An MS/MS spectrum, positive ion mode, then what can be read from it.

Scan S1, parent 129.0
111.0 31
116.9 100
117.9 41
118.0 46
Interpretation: Likely inorganic or metal-containing ion. Retention 484 s.

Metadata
Species: Mus musculus
MS platform: maXis
This injection: material: feces
Data set: Autism MIA mouse model 20140808
Keywords: proteomics
